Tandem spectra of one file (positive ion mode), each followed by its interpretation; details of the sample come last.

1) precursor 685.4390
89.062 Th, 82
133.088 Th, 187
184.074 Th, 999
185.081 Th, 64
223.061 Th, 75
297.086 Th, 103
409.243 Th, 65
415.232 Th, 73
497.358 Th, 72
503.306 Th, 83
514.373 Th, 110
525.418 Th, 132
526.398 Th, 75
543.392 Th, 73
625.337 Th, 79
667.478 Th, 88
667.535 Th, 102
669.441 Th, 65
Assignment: Reads as siloxane background ion. A better scan would help confirm this. (p = 0.93). tR 9.0 min.

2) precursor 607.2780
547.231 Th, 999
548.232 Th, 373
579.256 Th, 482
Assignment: Reads as siloxane background ion. A better scan would help confirm this. (p = 0.93). tR 9.1 min.

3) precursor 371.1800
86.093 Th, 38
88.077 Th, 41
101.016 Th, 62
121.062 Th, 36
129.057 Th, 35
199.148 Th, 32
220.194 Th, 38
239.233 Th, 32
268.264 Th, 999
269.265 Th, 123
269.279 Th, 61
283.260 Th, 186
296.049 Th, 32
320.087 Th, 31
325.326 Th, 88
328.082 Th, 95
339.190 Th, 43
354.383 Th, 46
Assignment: Reads as siloxane background ion. A better scan would help confirm this. (p = 0.93). tR 8.5 min.

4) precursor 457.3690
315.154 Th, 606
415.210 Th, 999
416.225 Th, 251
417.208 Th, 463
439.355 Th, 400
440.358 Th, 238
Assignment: Best ion formula, uncertain: C30H49O3+. A better scan would help confirm this. tR 9.8 min.

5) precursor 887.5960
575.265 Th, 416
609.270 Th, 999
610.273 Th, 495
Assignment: Reads as siloxane background ion. A better scan would help confirm this. (p = 0.93). tR 10.7 min.

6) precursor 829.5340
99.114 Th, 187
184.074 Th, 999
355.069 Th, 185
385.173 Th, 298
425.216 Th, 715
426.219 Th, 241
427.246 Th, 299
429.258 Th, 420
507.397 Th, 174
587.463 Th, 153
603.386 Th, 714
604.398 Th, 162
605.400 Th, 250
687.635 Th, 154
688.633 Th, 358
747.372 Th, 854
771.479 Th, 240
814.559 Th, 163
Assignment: Reads as siloxane background ion. A better scan would help confirm this. (p = 0.93). tR 9.7 min.

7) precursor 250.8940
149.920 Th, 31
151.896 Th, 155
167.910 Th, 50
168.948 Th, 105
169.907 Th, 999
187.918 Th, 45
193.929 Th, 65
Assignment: Reads as inorganic or metal-containing ion. (p = 0.80). tR 11.7 min.

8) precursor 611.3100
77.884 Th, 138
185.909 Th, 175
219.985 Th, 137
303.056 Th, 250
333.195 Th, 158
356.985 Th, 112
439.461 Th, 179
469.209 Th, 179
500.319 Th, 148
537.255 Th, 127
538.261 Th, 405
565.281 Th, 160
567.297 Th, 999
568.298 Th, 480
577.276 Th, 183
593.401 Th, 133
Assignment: Reads as siloxane background ion. A better scan would help confirm this. (p = 0.91). tR 8.4 min.

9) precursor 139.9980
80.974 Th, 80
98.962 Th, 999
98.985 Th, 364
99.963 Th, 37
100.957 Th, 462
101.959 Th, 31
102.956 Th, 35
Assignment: Reads as inorganic or metal-containing ion. (p = 0.80). tR 11.6 min.

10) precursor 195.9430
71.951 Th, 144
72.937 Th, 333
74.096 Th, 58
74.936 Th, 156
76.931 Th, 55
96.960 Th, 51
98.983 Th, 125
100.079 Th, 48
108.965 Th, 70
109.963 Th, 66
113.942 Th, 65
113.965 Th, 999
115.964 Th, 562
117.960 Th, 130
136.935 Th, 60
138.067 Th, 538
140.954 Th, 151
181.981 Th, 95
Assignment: Reads as inorganic or metal-containing ion. (p = 0.80). tR 11.6 min.

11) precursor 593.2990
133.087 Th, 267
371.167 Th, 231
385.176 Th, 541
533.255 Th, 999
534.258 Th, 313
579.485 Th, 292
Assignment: Reads as siloxane background ion. A better scan would help confirm this. (p = 0.93). tR 10.0 min.

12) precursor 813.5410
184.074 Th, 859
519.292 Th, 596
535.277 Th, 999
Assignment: Reads as siloxane background ion. A better scan would help confirm this. (p = 0.93). tR 10.1 min.

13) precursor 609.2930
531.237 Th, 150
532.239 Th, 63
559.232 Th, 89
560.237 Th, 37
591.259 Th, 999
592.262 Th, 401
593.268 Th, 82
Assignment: Reads as siloxane background ion. A better scan would help confirm this. (p = 0.90). tR 9.6 min.

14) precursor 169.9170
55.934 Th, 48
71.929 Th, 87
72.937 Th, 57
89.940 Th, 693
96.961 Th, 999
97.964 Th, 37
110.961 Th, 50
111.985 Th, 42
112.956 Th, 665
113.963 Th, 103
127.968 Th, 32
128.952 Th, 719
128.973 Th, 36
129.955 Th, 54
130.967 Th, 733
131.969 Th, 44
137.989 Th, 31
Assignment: Reads as inorganic or metal-containing ion. (p = 0.80). tR 11.9 min.

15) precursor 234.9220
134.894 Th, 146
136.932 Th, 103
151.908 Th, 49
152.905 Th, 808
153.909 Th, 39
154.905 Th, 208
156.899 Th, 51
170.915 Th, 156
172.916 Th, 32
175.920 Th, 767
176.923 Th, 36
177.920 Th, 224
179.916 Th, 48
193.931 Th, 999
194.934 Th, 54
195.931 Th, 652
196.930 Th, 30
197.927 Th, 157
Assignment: Reads as inorganic or metal-containing ion. (p = 0.80). tR 11.7 min.

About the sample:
Source: Camellia sinensis
Material: green tea
Title: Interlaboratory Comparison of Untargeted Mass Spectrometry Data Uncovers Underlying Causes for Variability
Keywords: natural products, green tea, comparison
